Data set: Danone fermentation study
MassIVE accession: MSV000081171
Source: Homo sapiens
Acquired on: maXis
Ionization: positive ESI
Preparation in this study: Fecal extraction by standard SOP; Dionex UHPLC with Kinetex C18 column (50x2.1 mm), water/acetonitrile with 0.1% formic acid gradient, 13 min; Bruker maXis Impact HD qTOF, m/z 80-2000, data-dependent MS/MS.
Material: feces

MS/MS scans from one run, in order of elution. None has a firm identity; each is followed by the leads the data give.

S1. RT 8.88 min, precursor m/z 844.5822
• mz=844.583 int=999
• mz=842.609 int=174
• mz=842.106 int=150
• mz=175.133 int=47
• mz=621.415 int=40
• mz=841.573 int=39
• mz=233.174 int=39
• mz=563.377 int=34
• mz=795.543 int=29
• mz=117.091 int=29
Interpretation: By mass alone: 117.091 C6H13O2+.

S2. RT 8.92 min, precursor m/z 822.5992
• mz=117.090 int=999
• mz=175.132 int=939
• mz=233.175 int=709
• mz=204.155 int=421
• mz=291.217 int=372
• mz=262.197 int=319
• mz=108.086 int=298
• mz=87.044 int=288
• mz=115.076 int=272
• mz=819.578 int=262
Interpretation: By mass alone: 87.044 C4H7O2+.

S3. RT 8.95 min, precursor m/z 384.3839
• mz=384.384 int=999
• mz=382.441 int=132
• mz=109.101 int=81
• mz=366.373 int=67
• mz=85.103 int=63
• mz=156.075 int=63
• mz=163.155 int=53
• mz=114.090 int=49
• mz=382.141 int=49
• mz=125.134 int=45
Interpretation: Ion formula C24H50NO2+; adduct and structure open.

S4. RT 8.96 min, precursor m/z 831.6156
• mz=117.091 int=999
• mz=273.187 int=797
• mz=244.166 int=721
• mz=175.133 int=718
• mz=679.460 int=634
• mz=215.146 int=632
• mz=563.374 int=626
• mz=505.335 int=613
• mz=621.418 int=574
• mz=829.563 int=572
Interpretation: No confident match or formula.

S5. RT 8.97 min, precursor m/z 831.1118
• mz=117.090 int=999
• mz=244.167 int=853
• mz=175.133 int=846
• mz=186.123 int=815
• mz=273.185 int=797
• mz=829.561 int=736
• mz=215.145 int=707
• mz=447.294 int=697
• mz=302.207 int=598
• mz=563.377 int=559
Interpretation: Unknown.

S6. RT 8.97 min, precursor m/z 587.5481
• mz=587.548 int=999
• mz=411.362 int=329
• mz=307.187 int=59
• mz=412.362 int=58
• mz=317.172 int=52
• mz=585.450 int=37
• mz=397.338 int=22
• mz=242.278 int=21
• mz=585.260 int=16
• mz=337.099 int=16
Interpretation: Ion formula C36H72N2NaO2+; adduct and structure open. Another ion of the same compound would help confirm this.

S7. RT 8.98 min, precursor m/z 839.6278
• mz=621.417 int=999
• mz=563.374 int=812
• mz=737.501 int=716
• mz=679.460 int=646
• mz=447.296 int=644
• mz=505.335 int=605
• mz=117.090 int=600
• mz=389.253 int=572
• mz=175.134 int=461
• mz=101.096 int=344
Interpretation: By mass alone: 101.096 C6H13O+.

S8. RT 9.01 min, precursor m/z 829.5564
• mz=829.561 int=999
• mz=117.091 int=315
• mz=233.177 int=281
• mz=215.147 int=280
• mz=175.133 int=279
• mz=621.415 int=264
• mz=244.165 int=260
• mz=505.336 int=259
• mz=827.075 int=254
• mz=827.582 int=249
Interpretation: By mass alone: 117.091 C6H13O2+.

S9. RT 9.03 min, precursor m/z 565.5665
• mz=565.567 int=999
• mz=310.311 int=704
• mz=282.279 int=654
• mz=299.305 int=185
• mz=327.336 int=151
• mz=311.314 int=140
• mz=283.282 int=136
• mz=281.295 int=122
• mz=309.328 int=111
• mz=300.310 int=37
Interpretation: [M+H]+ of C36H72N2O2; probably N-[2-(hexadecanoylamino)ethyl]octadecanamide, CCCCCCCCCCCCCCCCCC(=O)NCCNC(=O)CCCCCCCCCCCCCCC or a near isomer. Likely class: Fatty Acyls. Confidence 0.73.
Structure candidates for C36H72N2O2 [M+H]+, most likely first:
  N-[2-(hexadecanoylamino)ethyl]octadecanamide, CCCCCCCCCCCCCCCCCC(=O)NCCNC(=O)CCCCCCCCCCCCCCC (73%)
  none of these (27%)
Peak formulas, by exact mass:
  m/z 281.295 C18H37N2+
  m/z 282.279 C18H36NO+
  m/z 299.305 C18H39N2O+
  m/z 310.311 C20H40NO+
  m/z 327.336 C20H43N2O+
  m/z 565.567 C36H73N2O2+ (precursor)

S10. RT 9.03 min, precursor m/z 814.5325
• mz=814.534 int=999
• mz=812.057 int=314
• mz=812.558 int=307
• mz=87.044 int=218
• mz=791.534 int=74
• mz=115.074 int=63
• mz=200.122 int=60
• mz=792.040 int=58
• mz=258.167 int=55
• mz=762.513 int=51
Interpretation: By mass alone: 87.044 C4H7O2+.

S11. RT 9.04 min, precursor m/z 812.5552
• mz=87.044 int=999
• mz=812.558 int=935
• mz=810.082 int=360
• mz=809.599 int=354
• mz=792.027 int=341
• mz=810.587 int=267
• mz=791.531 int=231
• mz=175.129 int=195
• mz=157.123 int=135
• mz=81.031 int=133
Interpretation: By mass alone: 87.044 C4H7O2+.

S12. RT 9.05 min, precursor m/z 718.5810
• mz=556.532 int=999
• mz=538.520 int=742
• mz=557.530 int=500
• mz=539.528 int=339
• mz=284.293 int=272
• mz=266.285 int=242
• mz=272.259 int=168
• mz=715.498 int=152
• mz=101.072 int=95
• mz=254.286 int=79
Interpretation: A weak lead: HexCer 34:0;O3, C40H79NO9, [M+H]+. Confidence 0.55.
Peak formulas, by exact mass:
  m/z 266.285 C18H36N+
  m/z 272.259 C16H34NO2+
  m/z 538.520 C34H68NO3+
  m/z 556.532 C34H70NO4+
  m/z 557.530 C38H69O2+

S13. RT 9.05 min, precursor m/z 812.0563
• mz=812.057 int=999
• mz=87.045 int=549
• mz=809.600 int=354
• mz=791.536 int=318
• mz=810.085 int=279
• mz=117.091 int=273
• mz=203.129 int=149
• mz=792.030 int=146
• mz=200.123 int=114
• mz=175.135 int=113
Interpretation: By mass alone: 117.091 C6H13O2+, 87.045 C4H7O2+.

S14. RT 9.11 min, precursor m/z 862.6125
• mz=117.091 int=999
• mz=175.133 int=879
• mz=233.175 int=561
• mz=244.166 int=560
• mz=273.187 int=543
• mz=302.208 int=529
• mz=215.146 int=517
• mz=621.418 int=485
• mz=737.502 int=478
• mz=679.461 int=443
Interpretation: By mass alone: 117.091 C6H13O2+.

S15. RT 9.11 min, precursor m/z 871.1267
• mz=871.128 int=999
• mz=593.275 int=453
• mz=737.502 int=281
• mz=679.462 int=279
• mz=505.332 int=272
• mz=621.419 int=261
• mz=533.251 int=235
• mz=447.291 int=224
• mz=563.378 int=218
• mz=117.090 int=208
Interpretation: No annotation.

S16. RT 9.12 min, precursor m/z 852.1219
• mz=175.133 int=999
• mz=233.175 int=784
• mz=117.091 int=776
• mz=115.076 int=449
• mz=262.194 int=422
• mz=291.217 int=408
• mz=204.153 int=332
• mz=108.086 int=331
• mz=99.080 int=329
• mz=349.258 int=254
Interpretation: Unassigned.

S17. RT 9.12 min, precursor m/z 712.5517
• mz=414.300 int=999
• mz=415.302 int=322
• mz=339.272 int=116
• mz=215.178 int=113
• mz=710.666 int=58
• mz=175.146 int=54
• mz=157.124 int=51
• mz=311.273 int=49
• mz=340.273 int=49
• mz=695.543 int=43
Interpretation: Tentatively CCCCCC=CCC=CCCCCCCCC(=O)OC1CCC2(C)C(CCC3C2CC(O)C2(C)C(C(C)CCC(=O)NCC(=O)O)CCC32)C1 or a related isomer (C44H73NO6, [M+H]+). Likely class: Steroids and steroid derivatives. This scan alone may not settle the call. Confidence 0.54.
Structure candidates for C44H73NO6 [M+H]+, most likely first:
  CCCCCC=CCC=CCCCCCCCC(=O)OC1CCC2(C)C(CCC3C2CC(O)C2(C)C(C(C)CCC(=O)NCC(=O)O)CCC32)C1 (54%)
  none of these (46%)
Peak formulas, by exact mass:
  m/z 215.178 C16H23+
  m/z 311.273 C23H35+
  m/z 414.300 C26H40NO3+

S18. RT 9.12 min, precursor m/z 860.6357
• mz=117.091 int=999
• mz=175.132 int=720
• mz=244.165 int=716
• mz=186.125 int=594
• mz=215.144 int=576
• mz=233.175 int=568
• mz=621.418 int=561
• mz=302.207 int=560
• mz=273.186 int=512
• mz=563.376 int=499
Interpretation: Unassigned.

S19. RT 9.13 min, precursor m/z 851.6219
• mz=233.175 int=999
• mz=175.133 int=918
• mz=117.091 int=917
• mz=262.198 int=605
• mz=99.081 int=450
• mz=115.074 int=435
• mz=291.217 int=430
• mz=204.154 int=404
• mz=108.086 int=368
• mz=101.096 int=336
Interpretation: By mass alone: 117.091 C6H13O2+, 99.081 C6H11O+.

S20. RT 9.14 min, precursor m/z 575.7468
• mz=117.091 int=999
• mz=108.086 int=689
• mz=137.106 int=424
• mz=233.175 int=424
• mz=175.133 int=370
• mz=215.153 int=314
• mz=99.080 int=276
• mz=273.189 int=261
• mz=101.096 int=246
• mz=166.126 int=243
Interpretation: By mass alone: 117.091 C6H13O2+, 101.096 C6H13O+.

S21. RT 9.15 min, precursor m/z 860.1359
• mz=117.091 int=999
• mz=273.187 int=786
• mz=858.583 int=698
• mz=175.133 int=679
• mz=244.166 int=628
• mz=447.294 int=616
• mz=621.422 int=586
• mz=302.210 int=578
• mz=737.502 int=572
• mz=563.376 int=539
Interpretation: By mass alone: 117.091 C6H13O2+.

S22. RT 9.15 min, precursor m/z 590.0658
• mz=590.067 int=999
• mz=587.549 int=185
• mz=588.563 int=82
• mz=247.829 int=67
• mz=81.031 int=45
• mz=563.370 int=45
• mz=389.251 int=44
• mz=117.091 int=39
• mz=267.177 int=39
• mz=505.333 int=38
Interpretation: Reads as inorganic or metal-containing ion. This scan alone may not settle the call. Confidence 0.78.

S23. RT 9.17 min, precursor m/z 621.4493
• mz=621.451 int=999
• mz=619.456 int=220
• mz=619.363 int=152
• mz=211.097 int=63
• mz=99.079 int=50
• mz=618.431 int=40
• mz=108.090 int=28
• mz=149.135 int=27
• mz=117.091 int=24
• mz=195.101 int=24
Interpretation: Best ion formula, uncertain: C38H62NaO5+. Another ion of the same compound would help confirm this.

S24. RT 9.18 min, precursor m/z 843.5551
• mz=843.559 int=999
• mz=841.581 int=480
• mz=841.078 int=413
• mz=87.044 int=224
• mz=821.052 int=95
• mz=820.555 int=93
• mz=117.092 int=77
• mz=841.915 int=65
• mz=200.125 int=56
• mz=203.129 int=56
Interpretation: By mass alone: 117.092 C6H13O2+, 87.044 C4H7O2+.

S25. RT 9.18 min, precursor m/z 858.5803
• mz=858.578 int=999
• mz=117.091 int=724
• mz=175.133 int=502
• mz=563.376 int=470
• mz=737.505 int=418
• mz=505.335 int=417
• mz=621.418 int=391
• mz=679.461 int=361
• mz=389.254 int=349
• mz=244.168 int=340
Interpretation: By mass alone: 117.091 C6H13O2+.

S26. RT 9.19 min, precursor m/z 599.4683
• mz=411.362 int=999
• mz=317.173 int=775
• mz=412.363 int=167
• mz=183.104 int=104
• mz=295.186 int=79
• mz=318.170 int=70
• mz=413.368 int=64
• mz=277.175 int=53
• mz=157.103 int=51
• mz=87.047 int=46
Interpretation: Best ion formula, uncertain: C38H63O5+. This scan alone may not settle the call. Confidence 0.71.
Peak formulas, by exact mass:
  m/z 317.173 C19H25O4+
  m/z 411.362 C29H47O+

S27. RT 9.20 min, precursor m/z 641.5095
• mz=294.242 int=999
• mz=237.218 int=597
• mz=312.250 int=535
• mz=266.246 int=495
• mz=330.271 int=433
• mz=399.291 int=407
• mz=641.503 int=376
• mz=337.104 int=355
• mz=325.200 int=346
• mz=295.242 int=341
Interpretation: C36H69N2O7+; most likely C36H68N2O7 as [M+H]+. No structure assigned.

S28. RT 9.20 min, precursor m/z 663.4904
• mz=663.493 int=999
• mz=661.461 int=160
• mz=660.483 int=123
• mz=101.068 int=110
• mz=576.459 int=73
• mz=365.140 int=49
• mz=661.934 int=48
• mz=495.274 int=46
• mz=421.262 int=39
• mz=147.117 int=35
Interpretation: Best ion formula, uncertain: C36H68N2NaO7+. This scan alone may not settle the call.

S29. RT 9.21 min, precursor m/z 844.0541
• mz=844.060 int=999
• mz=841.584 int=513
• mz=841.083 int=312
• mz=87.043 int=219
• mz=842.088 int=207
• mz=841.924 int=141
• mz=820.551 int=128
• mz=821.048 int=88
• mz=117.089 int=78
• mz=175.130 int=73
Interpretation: By mass alone: 87.043 C4H7O2+.

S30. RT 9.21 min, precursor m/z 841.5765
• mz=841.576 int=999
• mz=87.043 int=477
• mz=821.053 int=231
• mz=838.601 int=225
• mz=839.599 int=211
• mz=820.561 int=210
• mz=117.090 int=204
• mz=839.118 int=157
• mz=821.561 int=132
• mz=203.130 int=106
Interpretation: By mass alone: 87.043 C4H7O2+.

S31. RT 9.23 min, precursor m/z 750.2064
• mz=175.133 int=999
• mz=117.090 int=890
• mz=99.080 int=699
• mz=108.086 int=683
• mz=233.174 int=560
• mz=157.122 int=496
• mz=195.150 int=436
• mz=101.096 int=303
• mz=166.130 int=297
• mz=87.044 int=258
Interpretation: By mass alone: 101.096 C6H13O+, 87.044 C4H7O2+.

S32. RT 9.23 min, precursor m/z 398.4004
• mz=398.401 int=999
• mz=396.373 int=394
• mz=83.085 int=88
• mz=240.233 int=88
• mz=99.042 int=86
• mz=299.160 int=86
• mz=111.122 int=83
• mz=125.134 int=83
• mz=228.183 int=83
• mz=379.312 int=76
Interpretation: Best ion formula, uncertain: C25H52NO2+. This scan alone may not settle the call.

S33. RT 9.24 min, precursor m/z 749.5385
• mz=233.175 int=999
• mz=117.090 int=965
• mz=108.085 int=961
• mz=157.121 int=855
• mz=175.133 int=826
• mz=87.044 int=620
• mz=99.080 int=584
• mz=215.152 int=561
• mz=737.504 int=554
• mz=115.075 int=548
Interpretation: By mass alone: 87.044 C4H7O2+.

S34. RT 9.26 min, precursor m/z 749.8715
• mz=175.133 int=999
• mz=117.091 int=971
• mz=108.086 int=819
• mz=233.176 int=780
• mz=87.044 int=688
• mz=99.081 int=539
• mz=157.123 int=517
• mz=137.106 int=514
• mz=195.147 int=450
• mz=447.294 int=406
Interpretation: By mass alone: 117.091 C6H13O2+, 87.044 C4H7O2+.
